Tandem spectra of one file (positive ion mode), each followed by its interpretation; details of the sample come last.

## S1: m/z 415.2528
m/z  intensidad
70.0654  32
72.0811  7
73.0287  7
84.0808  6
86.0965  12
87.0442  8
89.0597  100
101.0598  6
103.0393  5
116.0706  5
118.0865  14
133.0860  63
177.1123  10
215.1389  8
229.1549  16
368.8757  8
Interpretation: Fragments with one fitting formula: 118.0865 C5H12NO2+, 116.0706 C5H10NO2+, 101.0598 C5H9O2+, 89.0597 C4H9O2+, 87.0442 C4H7O2+, 86.0965 C5H12N+, 84.0808 C5H10N+, 73.0287 C3H5O2+, 72.0811 C4H10N+, 70.0654 C4H8N+. Commonly read as 89.0597 (polyethylene glycol unit), 70.0654 (proline immonium), though other structures fit. No confident formula. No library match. RT 1.5 min.

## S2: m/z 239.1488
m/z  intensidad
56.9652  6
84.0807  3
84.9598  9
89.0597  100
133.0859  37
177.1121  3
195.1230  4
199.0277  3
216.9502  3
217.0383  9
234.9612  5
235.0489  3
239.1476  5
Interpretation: [M+H]+ of C10H22O6, probably pentaethylene glycol, OCCOCCOCCOCCOCCO. Likely class: Organooxygen compounds. Confidence 0.84. RT 1.5 min.
Peaks: 239.1476 = C10H23O6+ precursor; 89.0597 = C4H9O2+ (*CCOCCO)
Structure candidates for C10H22O6 [M+H]+, most likely first: pentaethylene glycol, OCCOCCOCCOCCOCCO (84%); not listed (16%)

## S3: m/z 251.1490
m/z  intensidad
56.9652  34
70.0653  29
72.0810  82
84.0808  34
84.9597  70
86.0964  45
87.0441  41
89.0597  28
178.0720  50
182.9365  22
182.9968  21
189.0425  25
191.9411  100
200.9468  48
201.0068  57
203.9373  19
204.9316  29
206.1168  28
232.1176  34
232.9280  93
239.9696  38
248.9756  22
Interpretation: Fragments with one fitting formula: 89.0597 C4H9O2+, 87.0441 C4H7O2+, 86.0964 C5H12N+, 84.0808 C5H10N+, 72.0810 C4H10N+, 70.0653 C4H8N+. Commonly read as 89.0597 (polyethylene glycol unit), 86.0964 (leucine or isoleucine immonium), 84.0808 (lysine or pipecolate immonium), though other structures fit. No confident formula. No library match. RT 1.6 min.

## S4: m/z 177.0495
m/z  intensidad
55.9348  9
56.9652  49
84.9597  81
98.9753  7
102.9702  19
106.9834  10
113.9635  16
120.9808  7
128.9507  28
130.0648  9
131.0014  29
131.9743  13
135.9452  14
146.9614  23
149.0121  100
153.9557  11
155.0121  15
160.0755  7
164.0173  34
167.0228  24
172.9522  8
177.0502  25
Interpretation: Fragments with one fitting formula: 130.0648 C9H8N+. No confident formula. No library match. RT 1.6 min.

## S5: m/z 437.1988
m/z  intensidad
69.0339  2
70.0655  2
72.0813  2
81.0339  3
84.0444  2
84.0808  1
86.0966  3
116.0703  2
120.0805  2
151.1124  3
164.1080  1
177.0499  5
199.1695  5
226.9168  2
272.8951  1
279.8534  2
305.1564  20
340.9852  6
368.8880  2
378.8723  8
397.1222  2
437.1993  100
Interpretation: Mass differences fit C5H8O4 to 305.1564. Fragments with one fitting formula: 151.1124 C10H15O+, 120.0805 C8H10N+, 116.0703 C5H10NO2+, 86.0966 C5H12N+, 84.0808 C5H10N+, 84.0444 C4H6NO+, 81.0339 C5H5O+, 72.0813 C4H10N+, 70.0655 C4H8N+, 69.0339 C4H5O+. No confident formula. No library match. RT 1.6 min.

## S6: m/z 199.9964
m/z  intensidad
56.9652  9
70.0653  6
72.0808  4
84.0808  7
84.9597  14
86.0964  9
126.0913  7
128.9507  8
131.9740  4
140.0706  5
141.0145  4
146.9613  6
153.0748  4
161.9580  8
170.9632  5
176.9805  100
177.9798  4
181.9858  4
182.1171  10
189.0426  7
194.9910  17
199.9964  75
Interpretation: Likely inorganic or metal-containing ion. Confidence 0.80. RT 1.6 min.

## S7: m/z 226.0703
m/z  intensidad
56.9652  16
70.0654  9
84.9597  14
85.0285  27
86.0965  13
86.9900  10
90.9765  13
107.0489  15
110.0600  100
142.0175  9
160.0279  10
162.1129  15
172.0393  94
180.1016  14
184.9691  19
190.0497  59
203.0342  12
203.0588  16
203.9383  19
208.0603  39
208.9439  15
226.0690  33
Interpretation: Ion formula probably C10H12NO5+. Confidence 0.87. RT 1.6 min.
Peaks: 226.0690 = C10H12NO5+ precursor; 208.0603 = C10H10NO4+; 190.0497 = C10H8NO3+; 172.0393 = C10H6NO2+; 110.0600 = C6H8NO+; 107.0489 = C7H7O+; 85.0285 = C4H5O2+; 70.0654 = C4H8N+

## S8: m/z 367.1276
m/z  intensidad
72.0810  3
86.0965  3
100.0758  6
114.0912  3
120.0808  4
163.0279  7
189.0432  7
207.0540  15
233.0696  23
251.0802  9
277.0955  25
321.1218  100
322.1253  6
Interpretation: Mass differences fit CH2O2 to 321.1218. Fragments with one fitting formula: 100.0758 C5H10NO+. Tentative formulas, best first: C12H23N4O7S+, score 0.26. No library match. RT 1.5 min.

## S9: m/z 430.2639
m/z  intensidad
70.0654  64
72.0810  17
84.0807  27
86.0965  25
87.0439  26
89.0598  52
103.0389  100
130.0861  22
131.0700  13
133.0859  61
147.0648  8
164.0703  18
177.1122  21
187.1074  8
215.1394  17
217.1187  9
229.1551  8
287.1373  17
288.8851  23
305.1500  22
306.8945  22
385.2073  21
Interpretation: Mass differences fit C2H7N to 385.2073. Fragments with one fitting formula: 103.0389 C4H7O3+, 89.0598 C4H9O2+, 87.0439 C4H7O2+, 86.0965 C5H12N+, 84.0807 C5H10N+, 72.0810 C4H10N+, 70.0654 C4H8N+. Commonly read as 89.0598 (polyethylene glycol unit), 86.0965 (leucine or isoleucine immonium), 84.0807 (lysine or pipecolate immonium), though other structures fit. No confident formula. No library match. RT 1.5 min.

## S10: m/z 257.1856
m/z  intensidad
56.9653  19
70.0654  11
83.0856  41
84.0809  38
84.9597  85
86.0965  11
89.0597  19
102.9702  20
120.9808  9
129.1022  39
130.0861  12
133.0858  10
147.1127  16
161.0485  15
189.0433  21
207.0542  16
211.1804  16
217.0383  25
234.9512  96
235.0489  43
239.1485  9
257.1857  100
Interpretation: Ion formula probably C13H25N2O3+. Another ion of the same compound would help confirm this. Some main peaks are unassigned, so the spectrum may be mixed. RT 1.6 min.

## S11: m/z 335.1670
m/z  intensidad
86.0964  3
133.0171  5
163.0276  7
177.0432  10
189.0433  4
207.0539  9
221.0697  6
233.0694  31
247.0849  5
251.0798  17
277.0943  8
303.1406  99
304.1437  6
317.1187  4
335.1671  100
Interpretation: Ion formula probably C13H28NaO8+. Another ion of the same compound would help confirm this. Confidence 0.73. RT 1.6 min.
Peaks: 335.1671 = C13H28NaO8+ precursor; 303.1406 = C12H24NaO7+

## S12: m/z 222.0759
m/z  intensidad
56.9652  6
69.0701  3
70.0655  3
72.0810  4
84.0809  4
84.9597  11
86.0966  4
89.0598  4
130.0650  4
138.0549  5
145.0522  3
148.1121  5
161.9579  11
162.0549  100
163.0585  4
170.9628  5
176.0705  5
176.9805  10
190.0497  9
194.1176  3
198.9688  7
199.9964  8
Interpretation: Ion C11H12NO4+, likely [M+H]+ of C11H11NO4; structure open. Confidence 0.82. RT 1.5 min.
Peaks: 190.0497 = C10H8NO3+; 176.0705 = C10H10NO2+; 162.0549 = C9H8NO2+; 138.0549 = C7H8NO2+

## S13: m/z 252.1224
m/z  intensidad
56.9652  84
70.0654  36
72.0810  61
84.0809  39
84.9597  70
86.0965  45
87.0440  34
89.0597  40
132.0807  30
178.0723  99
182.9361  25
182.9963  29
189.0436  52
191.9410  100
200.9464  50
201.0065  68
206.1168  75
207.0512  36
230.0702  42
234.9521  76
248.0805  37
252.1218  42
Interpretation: The ion is C13H18NO4+. A better scan would help confirm this. Some main peaks are unassigned, so the spectrum may be mixed. RT 1.6 min.

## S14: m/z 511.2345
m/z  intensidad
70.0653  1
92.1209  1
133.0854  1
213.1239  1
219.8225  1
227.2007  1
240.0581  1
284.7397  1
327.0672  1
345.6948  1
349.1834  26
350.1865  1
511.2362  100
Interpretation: Ion C20H40NaO13+, likely [M+Na]+ of C20H40O13; structure open. Likely class: Organooxygen compounds. Another ion of the same compound would help confirm this. Confidence 0.84. RT 1.5 min.
Peaks: 511.2362 = C20H40NaO13+ precursor; 349.1834 = C14H30NaO8+

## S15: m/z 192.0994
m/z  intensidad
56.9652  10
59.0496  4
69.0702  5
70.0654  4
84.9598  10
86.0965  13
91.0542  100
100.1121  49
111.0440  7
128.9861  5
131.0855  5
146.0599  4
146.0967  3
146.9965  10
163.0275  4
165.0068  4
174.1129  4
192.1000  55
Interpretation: Ion C9H15NNaO2+, likely [M+Na]+ of C9H15NO2; structure open. Another ion of the same compound would help confirm this. Confidence 0.76. RT 1.6 min.
Peaks: 192.1000 = C9H15NNaO2+ precursor; 111.0440 = C6H7O2+; 100.1121 = C6H14N+; 91.0542 = C7H7+; 86.0965 = C5H12N+; 70.0654 = C4H8N+; 69.0702 = C5H9+; 59.0496 = C3H7O+

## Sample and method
Organism or sample type: Homo sapiens
Instrument: Q Exactive
Study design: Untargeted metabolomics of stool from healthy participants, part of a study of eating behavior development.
Extract: ethanol-water (9:1)
Material: stool
Clinical group: healthy
Method: C18 RP-UHPLC, Q Exactive, positive mode
Dataset: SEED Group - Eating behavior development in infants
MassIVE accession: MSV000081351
